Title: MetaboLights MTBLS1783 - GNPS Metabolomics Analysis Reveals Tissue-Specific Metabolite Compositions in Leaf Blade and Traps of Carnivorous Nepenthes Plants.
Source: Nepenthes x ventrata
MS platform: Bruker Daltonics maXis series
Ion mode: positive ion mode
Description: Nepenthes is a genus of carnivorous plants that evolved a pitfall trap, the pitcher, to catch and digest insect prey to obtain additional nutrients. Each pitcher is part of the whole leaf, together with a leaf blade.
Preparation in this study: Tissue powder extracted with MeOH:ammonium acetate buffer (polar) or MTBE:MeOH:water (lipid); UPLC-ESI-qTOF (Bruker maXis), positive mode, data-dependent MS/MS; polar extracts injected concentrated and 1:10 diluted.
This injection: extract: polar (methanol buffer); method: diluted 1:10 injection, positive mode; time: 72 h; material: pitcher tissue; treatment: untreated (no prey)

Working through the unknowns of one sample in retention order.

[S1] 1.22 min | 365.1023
143.0190 4 C2H7O7+
153.0138 3
167.0205 4
185.0424 8 C6H10NaO5+
203.0528 29 C6H12NaO6+
204.0563 4
215.0411 5
221.0625 3 C6H14NaO7+
245.0610 5 C8H14NaO7+
365.1047 100 C12H22NaO11+ precursor
Call: Best ion formula, uncertain: C12H22NaO11+. Likely class: Organooxygen compounds. Confidence 0.84.

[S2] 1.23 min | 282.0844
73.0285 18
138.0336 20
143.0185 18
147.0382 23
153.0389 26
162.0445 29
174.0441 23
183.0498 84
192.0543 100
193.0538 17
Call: Small ions: 73.0285 C3H5O2+.

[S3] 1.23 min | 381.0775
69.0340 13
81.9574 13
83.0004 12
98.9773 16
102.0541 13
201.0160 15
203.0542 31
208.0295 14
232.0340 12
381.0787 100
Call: Best ion formula, uncertain: C15H18NaO10+. A better scan would help confirm this.
